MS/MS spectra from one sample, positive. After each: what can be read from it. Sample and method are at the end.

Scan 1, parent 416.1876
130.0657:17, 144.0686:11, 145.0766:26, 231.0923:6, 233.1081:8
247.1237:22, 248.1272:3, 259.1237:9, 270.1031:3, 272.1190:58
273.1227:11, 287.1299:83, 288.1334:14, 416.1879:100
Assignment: Fragments with one fitting formula: 145.0766 C9H9N2+, 130.0657 C9H8N+. Often a marker: 130.0657 (indole methylene); isomers are possible. Observed at 567 s.

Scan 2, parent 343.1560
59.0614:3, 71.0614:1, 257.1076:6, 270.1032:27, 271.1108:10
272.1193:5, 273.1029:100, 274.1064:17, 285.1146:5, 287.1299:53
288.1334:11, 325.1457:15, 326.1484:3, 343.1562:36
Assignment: Losses from the precursor: H2O to 325.1457. Formula candidates: C18H25ClN2NaO+ (score 0.14, explains 73%); C21H19N4O+ (score 0.09, explains 68%). Observed at 581 s.

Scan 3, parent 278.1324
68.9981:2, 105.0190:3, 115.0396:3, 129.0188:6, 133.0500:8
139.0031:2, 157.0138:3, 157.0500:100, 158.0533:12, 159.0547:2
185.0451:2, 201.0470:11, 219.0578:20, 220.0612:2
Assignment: Likely Triethyl citrate, CCOC(=O)CC(O)(CC(=O)OCC)C(=O)OCC (C12H20O7, [M+H]+). The selected precursor is its M+1 isotope peak. Estimated probability 0.85. Observed at 578 s.

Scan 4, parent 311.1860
57.0710:8 <C4H9+>, 153.0550:5 <C8H9O3+>, 181.0504:6 <C9H9O4+>, 186.0668:5, 191.1076:2
209.1180:100 <C12H17O3+>, 210.1214:13, 214.1343:2, 219.0579:16, 235.0079:2
237.1129:81 <C13H17O4+>, 238.1161:12, 253.0187:64, 255.1232:6 <C13H19O5+>
Assignment: Likely formula C17H26O5 ([M+H]+, ion C17H27O5+). A better scan would help confirm this. Estimated probability 0.78. Observed at 567 s.

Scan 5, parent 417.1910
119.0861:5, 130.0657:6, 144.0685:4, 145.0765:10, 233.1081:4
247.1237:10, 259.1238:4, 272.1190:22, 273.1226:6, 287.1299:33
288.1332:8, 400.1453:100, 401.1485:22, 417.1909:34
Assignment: Fragments with one fitting formula: 145.0765 C9H9N2+, 130.0657 C9H8N+, 119.0861 C9H11+. Observed at 589 s.

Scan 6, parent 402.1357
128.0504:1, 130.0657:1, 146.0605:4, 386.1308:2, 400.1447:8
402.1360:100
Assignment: Fragments with one fitting formula: 130.0657 C9H8N+, 128.0504 C9H6N+. Observed at 566 s.

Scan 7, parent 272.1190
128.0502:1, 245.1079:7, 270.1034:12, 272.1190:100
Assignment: Likely formula C18H13N3 ([M+H]+, ion C18H14N3+). Observed at 570 s.

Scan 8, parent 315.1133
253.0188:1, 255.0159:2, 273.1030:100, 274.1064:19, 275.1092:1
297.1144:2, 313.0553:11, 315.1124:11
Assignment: Losses from the precursor: C2H2O to 273.1030. Formula candidates: C20H15N2O2+ (score 0.21, explains 44%). Observed at 571 s.

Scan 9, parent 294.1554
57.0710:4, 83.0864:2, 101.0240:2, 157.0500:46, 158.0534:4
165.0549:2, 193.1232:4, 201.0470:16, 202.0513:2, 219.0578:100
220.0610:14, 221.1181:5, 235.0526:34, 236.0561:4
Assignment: Composition C12H24NO7+; not identified further. Some main peaks are unassigned, so the spectrum may be mixed. Observed at 579 s.

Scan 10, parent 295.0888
77.0397:1, 157.0500:2, 201.0470:9, 202.0504:1, 217.0416:1
219.0577:54 <C12H12O2P+>, 220.0610:7, 235.0526:16, 236.0560:2, 295.0890:100 <precursor>
Assignment: Likely O=P(Oc1ccccc1)(c1ccccc1)c1ccccc1 (C18H15O2P, [M+H]+). Estimated probability 0.74. Observed at 573 s.
Chance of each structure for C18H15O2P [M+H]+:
  O=P(Oc1ccccc1)(c1ccccc1)c1ccccc1 (0.74)
  not listed (0.26)

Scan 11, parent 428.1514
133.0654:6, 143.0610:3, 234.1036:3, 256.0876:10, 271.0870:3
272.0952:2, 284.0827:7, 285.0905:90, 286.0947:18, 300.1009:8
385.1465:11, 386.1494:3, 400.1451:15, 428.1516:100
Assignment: Losses from the precursor: HNCO to 385.1465. Observed at 568 s.

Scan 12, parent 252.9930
78.0347:1, 96.0453:3, 111.0144:25 <C5H5NS+•>, 141.9786:100 <C5H4NS2+>, 142.9817:2
142.9864:9, 143.9743:6, 252.9929:17 <precursor>
Assignment: Tentatively 2-(pyridin-2-yltrisulfanyl)pyridine, c1ccc(SSSc2ccccn2)nc1 (C10H8N2S3, [M+H]+). Class: Pyridines and derivatives. Estimated probability 0.52. Observed at 566 s.
Chance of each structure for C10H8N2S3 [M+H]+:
  2-(pyridin-2-yltrisulfanyl)pyridine, c1ccc(SSSc2ccccn2)nc1 (0.52)
  3-(pyridin-3-yltrisulfanyl)pyridine, c1cncc(SSSc2cccnc2)c1 (0.04)
  4-(pyridin-4-yltrisulfanyl)pyridine, c1cc(SSSc2ccncc2)ccn1 (0.03)
  not listed (0.41)

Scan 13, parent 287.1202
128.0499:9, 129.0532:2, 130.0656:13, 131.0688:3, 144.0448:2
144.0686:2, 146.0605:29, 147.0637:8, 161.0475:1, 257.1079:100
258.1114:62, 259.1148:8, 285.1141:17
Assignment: Fragments with one fitting formula: 130.0656 C9H8N+, 128.0499 C9H6N+. Observed at 582 s.

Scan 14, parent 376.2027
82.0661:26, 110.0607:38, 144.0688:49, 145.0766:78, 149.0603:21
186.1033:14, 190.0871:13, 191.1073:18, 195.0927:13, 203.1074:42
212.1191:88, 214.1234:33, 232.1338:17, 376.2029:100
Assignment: Formula candidates: C23H26N3O2+ (score 0.51, explains 85%); C15H30N5O4S+ (score 0.49, explains 89%). The first would be C23H25N3O2 as [M+H]+. Under C23H26N3O2+: fragment formulas: 232.1338 C14H18NO2+, 214.1234 C14H16NO+, 212.1191 C13H14N3+, 203.1074 C13H15O2+, 195.0927 C13H11N2+, 191.1073 C12H15O2+, 190.0871 C11H12NO2+, 186.1033 C11H12N3+, 149.0603 C9H9O2+, 145.0766 C9H9N2+, 110.0607 C6H8NO+, 82.0661 C5H8N+. Observed at 568 s.

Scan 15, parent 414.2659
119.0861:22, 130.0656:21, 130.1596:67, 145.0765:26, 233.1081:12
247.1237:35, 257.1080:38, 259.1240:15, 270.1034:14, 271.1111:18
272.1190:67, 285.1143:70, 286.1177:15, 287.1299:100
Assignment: Fragments with one fitting formula: 145.0765 C9H9N2+, 130.1596 C8H20N+, 130.0656 C9H8N+, 119.0861 C9H11+. Often a marker: 130.0656 (indole methylene); isomers are possible. Observed at 582 s.

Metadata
Organism or sample type: Homo sapiens
Mass spectrometer: Q Exactive
Study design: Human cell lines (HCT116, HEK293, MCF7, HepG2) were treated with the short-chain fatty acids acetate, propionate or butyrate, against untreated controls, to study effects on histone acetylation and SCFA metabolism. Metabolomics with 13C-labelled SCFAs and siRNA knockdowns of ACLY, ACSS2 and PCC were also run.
Material: cultured cells
Data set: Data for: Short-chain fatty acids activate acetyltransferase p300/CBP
